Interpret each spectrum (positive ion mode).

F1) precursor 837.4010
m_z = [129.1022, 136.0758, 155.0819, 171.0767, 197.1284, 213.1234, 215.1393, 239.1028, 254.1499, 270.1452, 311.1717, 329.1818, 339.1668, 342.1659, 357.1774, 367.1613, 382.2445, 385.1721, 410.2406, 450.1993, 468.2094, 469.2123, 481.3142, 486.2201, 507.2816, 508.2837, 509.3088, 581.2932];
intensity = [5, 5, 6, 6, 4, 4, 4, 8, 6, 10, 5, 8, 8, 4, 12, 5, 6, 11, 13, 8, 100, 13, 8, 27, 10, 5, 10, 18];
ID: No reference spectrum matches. No formula scored well. Fragments with one fitting formula: 171.0767 C7H11N2O3+, 155.0819 C7H11N2O2+, 136.0758 C8H10NO+. It comes off at 2.9 min.

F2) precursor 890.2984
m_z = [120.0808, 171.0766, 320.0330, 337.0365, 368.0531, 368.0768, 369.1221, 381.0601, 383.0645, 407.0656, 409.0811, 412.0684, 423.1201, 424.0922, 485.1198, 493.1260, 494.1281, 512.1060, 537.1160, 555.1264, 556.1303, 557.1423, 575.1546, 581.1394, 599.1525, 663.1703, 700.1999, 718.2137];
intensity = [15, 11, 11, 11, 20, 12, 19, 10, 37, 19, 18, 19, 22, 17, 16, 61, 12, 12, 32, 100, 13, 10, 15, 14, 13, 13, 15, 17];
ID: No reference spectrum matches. No formula scored well. Fragments with one fitting formula: 171.0766 C7H11N2O3+, 120.0808 C8H10N+. It comes off at 3.5 min.

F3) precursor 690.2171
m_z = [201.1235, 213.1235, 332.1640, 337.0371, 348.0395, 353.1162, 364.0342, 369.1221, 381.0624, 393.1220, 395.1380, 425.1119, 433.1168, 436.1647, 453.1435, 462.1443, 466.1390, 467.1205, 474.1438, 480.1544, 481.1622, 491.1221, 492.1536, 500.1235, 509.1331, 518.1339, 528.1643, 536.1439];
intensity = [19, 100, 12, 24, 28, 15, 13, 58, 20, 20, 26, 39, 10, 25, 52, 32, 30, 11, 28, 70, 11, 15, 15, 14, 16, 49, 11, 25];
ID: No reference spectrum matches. No formula scored well. Neutral losses: C6H10O5 to 528.1643. It comes off at 3.5 min.

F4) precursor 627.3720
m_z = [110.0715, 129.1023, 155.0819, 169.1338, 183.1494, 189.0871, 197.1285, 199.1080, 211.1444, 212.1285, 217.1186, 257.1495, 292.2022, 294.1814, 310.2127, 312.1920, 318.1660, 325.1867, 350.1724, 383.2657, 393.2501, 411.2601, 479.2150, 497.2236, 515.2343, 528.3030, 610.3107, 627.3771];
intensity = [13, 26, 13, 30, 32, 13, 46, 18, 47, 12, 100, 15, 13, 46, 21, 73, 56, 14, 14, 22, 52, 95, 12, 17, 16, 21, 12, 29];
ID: Tentatively CCC(C)C(NC(=O)C1CCCN1C(=O)C(N)C(C)C)C(=O)NC(C(=O)N1CCCC1C(=O)NC(C(=O)O)C(C)O)C(C)O or a related isomer (C29H50N6O9, [M+H]+). Confidence 0.52. It comes off at 2.1 min.
Fragment ions: 627.3771: precursor; 528.3030: C24H42N5O8+; 497.2236: C22H33N4O9+; 479.2150: C24H33NO9+•; 350.1724: C17H24N3O5+; 318.1660: C13H24N3O6+; 312.1920: C15H26N3O4+; 310.2127: C16H28N3O3+; 294.1814: C15H24N3O3+; 292.2022: C16H26N3O2+; 257.1495: C12H21N2O4+; 217.1186: C9H17N2O4+; 212.1285: C11H18NO3+; 211.1444: C11H19N2O2+; 199.1080: C9H15N2O3+; 197.1285: C10H17N2O2+; 189.0871: C7H13N2O4+; 183.1494: C10H19N2O+; 169.1338: C9H17N2O+; 155.0819: C7H11N2O2+; 110.0715: C5H8N3+
Candidates for C29H50N6O9 [M+H]+, with the chance of each: CCC(C)C(NC(=O)C1CCCN1C(=O)C(N)C(C)C)C(=O)NC(C(=O)N1CCCC1C(=O)NC(C(=O)O)C(C)O)C(C)O, p=0.38; CC(C)CC(NC(=O)C1CCCN1C(=O)C(N)C(C)C)C(=O)NC(C(=O)N1CCCC1C(=O)NC(C(=O)O)C(C)O)C(C)O (in silico), p=0.04; something else, p=0.58

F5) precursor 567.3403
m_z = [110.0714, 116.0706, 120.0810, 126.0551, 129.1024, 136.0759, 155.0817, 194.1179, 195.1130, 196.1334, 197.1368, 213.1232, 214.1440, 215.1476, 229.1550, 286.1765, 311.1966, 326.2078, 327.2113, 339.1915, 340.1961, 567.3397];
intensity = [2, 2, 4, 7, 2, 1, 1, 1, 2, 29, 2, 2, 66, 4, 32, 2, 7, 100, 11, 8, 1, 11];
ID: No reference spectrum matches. Tentative formulas, best first: C28H47N4O8+ 0.21. Fragments with one fitting formula: 126.0551 C6H8NO2+. It comes off at 3.2 min.

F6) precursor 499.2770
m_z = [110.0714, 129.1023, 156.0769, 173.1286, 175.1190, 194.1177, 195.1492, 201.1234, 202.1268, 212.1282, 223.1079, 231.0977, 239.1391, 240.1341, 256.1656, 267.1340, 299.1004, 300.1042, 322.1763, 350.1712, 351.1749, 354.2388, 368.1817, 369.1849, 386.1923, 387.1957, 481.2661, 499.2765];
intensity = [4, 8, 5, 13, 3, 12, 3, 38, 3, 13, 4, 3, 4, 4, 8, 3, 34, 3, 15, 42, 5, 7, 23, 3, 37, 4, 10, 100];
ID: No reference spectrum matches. Tentative formulas, best first: C23H39N4O8+ 0.53. Top candidate: [M+H]+ of C23H38N4O8. Assuming C23H39N4O8+: peaks explained: 481.2661 C23H37N4O7+, 386.1923 C17H28N3O7+, 368.1817 C17H26N3O6+, 354.2388 C18H32N3O4+, 350.1712 C17H24N3O5+, 322.1763 C16H24N3O4+, 267.1340 C13H19N2O4+, 256.1656 C12H22N3O3+, 240.1341 C11H18N3O3+, 239.1391 C12H19N2O3+, 231.0977 C9H15N2O5+, 223.1079 C11H15N2O3+, 212.1282 C11H18NO3+, 201.1234 C9H17N2O3+, 195.1492 C11H19N2O+, 194.1177 C11H16NO2+, 175.1190 C6H15N4O2+, 173.1286 C8H17N2O2+, 156.0769 C6H10N3O2+, 110.0714 C5H8N3+. Neutral losses: H2O to 481.2661. It comes off at 2.0 min.

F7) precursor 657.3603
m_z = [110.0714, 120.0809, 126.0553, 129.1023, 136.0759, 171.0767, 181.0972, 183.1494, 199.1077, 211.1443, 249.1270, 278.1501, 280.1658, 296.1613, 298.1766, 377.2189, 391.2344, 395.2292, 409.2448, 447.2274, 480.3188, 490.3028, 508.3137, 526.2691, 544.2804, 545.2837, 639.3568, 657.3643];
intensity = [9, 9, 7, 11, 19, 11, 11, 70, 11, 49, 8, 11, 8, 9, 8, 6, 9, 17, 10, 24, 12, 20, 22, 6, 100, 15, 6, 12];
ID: Tentative composition C33H49N6O8+. Confidence 0.72. It comes off at 2.7 min.
Fragment ions: 657.3643: precursor; 544.2804: C32H38N3O5+; 508.3137: C25H42N5O6+; 490.3028: C25H40N5O5+; 480.3188: C24H42N5O5+; 447.2274: C27H31N2O4+; 409.2448: C20H33N4O5+; 395.2292: C19H31N4O5+; 377.2189: C19H29N4O4+; 298.1766: C14H24N3O4+; 296.1613: C14H22N3O4+; 280.1658: C14H22N3O3+; 278.1501: C14H20N3O3+; 249.1270: C18H17O+; 211.1443: C11H19N2O2+; 199.1077: C9H15N2O3+; 183.1494: C10H19N2O+; 181.0972: C9H13N2O2+; 171.0767: C7H11N2O3+; 136.0759: C8H10NO+; 126.0553: C6H8NO2+; 120.0809: C8H10N+; 110.0714: C5H8N3+

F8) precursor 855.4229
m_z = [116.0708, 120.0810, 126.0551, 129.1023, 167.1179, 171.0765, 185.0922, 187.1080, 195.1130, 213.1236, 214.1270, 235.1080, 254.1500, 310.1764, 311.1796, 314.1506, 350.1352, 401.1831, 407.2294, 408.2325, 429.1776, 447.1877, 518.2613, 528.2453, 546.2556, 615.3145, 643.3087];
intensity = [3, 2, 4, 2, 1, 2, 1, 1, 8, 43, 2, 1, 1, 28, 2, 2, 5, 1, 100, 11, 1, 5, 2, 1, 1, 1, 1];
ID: Tentative composition C38H64N4NaO16+. Another ion of the same compound would help confirm this. Confidence 0.66. It comes off at 3.0 min.
Fragment ions: 350.1352: C16H20N3O6+; 310.1764: C15H24N3O4+; 213.1236: C10H17N2O3+; 195.1130: C10H15N2O2+

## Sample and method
Species: Paraburkholderia sp. GV073
MS platform: Q Exactive
Study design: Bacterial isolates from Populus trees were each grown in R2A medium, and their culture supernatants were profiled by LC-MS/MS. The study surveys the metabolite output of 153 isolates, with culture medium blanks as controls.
Strain: Paraburkholderia sp. GV073
Medium: R2A
Material: culture supernatant
Method: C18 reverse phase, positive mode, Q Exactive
Extract: methanol-water (1:1)
Dataset: Populus trees 153 microbial isolates
Tags: Populus tree, Plant-microbiome
Accession: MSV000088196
